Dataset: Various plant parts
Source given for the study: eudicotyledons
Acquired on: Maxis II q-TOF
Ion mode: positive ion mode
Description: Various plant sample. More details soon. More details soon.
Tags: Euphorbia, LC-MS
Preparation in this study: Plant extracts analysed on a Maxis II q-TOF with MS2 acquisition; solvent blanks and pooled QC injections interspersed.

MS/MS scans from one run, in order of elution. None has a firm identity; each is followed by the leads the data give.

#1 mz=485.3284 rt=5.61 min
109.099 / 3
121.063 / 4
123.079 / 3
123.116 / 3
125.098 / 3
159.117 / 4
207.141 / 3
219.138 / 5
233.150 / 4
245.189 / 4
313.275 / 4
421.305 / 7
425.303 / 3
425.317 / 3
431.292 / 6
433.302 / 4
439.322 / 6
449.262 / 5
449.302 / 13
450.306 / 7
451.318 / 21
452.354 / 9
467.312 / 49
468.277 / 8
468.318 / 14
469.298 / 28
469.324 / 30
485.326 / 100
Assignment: Ion formula probably C30H45O5+.

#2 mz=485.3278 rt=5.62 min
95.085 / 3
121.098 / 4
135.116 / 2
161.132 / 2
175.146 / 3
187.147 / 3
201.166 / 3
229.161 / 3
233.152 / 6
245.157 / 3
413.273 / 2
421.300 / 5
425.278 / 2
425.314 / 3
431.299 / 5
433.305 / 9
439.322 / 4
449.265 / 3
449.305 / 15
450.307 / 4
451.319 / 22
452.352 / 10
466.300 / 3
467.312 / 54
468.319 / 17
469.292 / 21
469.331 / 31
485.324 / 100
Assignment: Ion formula probably C30H45O5+.

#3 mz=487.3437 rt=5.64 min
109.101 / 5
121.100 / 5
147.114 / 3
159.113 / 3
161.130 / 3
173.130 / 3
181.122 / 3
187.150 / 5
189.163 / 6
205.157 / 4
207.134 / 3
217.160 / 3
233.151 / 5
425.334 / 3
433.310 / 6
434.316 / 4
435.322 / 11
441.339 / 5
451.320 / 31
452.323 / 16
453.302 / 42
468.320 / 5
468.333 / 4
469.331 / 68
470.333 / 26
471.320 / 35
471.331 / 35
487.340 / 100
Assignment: Likely formula C30H46O5 ([M+H]+, ion C30H47O5+).
Structure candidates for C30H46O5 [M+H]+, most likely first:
  0.09 Cimigenol-3-one, CC1CC2OC3(OC2C(C)(C)O)C1C1(C)CCC24CC25CCC(=O)C(C)(C)C5CCC4C1(C)C3O
  0.03 CC1CC2OC3(OC2C(C)(C)O)C1C1(C)CCC24CC25CCC(O)C(C)(C)C5CC=C4C1(C)C3O
  0.88 none of these
Fragment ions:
  109.101 C8H13+
  181.122 C11H17O2+
  433.310 C30H41O2+ (3 H2O lost)
  441.339 C29H45O3+ (CH2O2 lost)
  451.320 C30H43O3+ (2 H2O lost)
  453.302 C29H41O4+ (CH6O lost)
  469.331 C30H45O4+ (H2O lost)
  487.340 precursor

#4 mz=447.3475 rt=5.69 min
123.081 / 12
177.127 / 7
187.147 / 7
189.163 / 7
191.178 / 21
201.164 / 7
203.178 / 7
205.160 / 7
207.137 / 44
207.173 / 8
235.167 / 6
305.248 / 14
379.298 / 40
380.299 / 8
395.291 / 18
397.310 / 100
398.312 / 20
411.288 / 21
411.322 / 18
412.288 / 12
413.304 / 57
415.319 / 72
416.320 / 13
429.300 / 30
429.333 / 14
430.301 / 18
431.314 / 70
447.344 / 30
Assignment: Ion formula probably C28H47O4+. This spectrum alone may not be enough to confirm it.
Structure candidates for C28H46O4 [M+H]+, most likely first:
  0.26 13'-Carboxy-gamma-tocopherol, Cc1c(O)cc2c(c1C)OC(C)(CCCC(C)CCCC(C)CCCC(C)C(=O)O)CC2
  0.04 COc1cc(C)c2c(c1)CCC(C)(CCCC(C)CCCC(C)CCCC(C)C(=O)O)O2
  0.04 CC1=C(C)C(=O)C(CCC(C)CCCC(C)CCCC(C)CCCC(C)C(=O)O)=CC1=O
  0.66 none of these
Fragment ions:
  123.081 C8H11O+
  177.127 C12H17O+
  187.147 C14H19+
  201.164 C15H21+
  205.160 C14H21O+
  207.173 C14H23O+
  305.248 C20H33O2+
  379.298 C27H39O+ (CH8O3 lost)
  397.310 C27H41O2+ (CH6O2 lost)
  413.304 C27H41O3+ (CH6O lost)
  415.319 C27H43O3+ (CH4O lost)
  431.314 C27H43O4+ (CH4 lost)
  447.344 precursor

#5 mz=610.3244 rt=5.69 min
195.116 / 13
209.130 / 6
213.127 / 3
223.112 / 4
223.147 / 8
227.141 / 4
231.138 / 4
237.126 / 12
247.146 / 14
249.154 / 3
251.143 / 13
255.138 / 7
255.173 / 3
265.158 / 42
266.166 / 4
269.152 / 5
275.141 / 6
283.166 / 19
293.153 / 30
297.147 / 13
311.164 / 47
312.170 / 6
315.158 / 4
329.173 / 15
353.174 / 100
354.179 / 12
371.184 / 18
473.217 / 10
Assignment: Likely formula C31H44O11 ([M+NH4]+, ion C31H48NO11+). Likely class: Prenol lipids.
Fragment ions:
  195.116 C15H15+
  223.112 C16H15O+
  223.147 C17H19+
  237.126 C17H17O+
  251.143 C18H19O+
  255.138 C17H19O2+
  265.158 C19H21O+
  269.152 C18H21O2+
  293.153 C20H21O2+
  297.147 C19H21O3+
  311.164 C20H23O3+
  315.158 C19H23O4+
  329.173 C20H25O4+
  371.184 C22H27O5+

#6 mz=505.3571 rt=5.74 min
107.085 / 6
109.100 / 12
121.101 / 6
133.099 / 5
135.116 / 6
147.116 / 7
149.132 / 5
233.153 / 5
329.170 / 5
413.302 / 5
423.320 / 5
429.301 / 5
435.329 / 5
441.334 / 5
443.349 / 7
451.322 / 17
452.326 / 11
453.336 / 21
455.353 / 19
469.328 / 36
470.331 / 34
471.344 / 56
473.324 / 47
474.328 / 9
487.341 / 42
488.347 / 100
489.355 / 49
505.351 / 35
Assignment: Ion formula probably C30H49O6+.

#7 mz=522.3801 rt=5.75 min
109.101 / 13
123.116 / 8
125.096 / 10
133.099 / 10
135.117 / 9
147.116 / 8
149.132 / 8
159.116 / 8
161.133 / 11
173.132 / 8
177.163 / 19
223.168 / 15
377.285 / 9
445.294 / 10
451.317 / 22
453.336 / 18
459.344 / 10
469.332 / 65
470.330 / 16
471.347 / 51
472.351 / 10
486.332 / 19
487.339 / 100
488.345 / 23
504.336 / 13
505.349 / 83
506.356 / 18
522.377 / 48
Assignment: Ion formula C30H52NO6+; adduct and structure open. This scan alone may not settle the call.

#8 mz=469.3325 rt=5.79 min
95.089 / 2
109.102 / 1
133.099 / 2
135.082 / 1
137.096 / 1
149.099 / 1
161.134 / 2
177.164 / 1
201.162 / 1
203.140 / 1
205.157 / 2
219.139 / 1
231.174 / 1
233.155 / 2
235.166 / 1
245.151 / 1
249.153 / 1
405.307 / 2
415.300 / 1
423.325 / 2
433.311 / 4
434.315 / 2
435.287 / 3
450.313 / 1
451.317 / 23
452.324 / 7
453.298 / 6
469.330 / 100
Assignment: Ion formula probably C30H45O4+.

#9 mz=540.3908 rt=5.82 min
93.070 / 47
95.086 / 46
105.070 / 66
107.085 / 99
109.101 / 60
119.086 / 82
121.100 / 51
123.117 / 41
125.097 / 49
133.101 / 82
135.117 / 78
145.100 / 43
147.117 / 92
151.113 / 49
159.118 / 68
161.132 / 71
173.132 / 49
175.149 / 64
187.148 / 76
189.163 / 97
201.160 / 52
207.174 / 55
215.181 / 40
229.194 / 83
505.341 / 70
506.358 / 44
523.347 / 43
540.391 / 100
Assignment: Likely formula C30H50O7 ([M+NH4]+, ion C30H54NO7+).
Fragment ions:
  93.070 C7H9+
  95.086 C7H11+
  105.070 C8H9+
  107.085 C8H11+
  109.101 C8H13+
  119.086 C9H11+
  125.097 C8H13O+
  145.100 C11H13+
  147.117 C11H15+
  151.113 C10H15O+
  159.118 C12H15+
  173.132 C13H17+
  187.148 C14H19+
  207.174 C14H23O+
  229.194 C17H25+
  506.358 C30H50O6+•
  540.391 precursor

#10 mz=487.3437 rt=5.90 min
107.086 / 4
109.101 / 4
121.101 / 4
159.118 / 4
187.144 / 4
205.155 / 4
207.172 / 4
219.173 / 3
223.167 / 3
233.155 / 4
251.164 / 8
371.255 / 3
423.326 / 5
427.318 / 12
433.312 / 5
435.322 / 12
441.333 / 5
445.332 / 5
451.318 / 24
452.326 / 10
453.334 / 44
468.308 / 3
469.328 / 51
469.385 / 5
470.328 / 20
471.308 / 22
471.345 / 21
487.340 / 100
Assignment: Ion formula C30H47O5+; adduct and structure open.

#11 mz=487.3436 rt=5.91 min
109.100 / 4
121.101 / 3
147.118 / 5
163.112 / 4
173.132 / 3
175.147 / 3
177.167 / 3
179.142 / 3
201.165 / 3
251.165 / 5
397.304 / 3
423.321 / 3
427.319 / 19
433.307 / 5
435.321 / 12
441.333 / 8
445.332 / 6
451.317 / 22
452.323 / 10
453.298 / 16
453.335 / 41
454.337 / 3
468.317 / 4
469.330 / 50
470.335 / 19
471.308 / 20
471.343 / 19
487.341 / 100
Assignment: Ion formula C30H47O5+; adduct and structure open.

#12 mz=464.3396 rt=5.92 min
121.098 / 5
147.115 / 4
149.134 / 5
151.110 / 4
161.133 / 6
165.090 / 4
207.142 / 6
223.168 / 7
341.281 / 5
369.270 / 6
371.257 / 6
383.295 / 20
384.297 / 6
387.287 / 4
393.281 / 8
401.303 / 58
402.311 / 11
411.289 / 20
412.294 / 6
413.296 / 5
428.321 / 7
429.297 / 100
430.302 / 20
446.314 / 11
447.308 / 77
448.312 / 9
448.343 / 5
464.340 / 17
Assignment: Likely formula C27H42O5 ([M+NH4]+, ion C27H46NO5+).
Fragment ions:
  223.168 C14H23O2+
  371.257 C24H35O3+ (C3H11NO2 lost)
  383.295 C26H39O2+ (CH7NO3 lost)
  393.281 C27H37O2+ (H9NO3 lost)
  401.303 C26H41O3+ (CH5NO2 lost)
  402.311 C26H42O3+•
  411.289 C27H39O3+ (2 H2O + NH3 lost)
  447.308 C27H43O5+ (NH3 lost)
  464.340 precursor

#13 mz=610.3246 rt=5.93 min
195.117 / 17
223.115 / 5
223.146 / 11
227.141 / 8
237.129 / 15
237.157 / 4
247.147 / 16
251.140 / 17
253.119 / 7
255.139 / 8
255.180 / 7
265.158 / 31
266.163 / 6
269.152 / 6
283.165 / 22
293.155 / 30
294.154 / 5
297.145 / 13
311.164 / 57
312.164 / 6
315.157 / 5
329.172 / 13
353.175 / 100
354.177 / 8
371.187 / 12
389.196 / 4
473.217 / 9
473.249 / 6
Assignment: Likely formula C31H44O11 ([M+NH4]+, ion C31H48NO11+).

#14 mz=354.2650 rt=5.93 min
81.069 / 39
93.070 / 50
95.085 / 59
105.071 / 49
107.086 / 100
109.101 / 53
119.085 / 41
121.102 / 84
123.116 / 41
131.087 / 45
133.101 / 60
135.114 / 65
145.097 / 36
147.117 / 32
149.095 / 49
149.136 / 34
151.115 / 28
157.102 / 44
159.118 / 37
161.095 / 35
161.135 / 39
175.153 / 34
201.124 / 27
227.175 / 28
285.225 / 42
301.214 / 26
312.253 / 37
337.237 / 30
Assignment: Losses from the precursor: NH3 to 337.237, C2H2O to 312.253. Low-mass fragments fit 147.117 C11H15+, 145.097 C6H13N2O2+, 119.085 C9H11+, 109.101 C8H13+, 107.086 C8H11+, 95.085 C7H11+, 93.070 C7H9+, 81.069 C6H9+.

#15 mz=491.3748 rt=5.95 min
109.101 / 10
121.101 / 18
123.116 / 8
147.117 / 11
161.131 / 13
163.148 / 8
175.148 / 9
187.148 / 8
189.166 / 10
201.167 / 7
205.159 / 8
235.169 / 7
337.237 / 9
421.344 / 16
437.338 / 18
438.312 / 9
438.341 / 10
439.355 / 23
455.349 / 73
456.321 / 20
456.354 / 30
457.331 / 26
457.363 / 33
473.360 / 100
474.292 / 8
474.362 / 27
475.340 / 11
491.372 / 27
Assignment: Ion formula probably C30H51O5+.

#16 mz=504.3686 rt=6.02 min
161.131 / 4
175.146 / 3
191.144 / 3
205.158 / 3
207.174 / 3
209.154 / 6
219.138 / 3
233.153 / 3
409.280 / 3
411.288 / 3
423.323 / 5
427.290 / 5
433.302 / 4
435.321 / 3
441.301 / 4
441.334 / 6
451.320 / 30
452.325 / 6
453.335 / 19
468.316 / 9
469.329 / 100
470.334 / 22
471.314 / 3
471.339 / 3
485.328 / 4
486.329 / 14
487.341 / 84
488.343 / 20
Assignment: Likely formula C30H46O5 ([M+NH4]+, ion C30H50NO5+). This scan alone may not settle the call.
Fragment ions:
  209.154 C13H21O2+
  441.334 C29H45O3+ (CH5NO2 lost)
  451.320 C30H43O3+ (2 H2O + NH3 lost)
  469.329 C30H45O4+ (H2O + NH3 lost)
  487.341 C30H47O5+ (NH3 lost)

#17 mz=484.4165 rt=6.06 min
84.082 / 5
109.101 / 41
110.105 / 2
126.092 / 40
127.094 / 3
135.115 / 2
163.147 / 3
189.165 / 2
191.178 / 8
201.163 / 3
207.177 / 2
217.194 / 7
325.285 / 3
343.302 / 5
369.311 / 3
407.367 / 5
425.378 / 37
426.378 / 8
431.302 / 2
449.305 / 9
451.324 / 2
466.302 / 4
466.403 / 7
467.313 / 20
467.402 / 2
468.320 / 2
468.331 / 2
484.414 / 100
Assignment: Likely formula C32H53NO2 ([M+H]+, ion C32H54NO2+).
Fragment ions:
  109.101 C8H13+
  126.092 C7H12NO+
  201.163 C15H21+
  217.194 C16H25+
  407.367 C30H47+ (C2H7NO2 lost)
  425.378 C30H49O+ (C2H5NO lost)
  466.403 C32H52NO+ (H2O lost)
  484.414 precursor

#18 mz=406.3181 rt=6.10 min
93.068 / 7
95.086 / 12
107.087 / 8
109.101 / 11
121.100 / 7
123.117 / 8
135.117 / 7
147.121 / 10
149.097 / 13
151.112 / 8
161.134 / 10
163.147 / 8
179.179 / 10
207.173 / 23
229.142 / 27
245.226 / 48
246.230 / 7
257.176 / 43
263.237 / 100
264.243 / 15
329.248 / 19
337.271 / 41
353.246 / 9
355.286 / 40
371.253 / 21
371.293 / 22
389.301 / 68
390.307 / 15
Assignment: Ion formula C21H44NO6+; adduct and structure open. This scan alone may not settle the call.

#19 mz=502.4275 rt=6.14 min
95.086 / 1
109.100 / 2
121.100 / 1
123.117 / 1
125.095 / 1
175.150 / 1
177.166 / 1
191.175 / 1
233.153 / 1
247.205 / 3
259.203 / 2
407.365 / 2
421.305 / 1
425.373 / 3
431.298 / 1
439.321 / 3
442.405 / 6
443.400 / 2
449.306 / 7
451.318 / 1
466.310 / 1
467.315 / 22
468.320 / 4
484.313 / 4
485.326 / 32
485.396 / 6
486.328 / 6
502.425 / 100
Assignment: Ion formula probably C32H56NO3+. This ion alone may not settle the call.
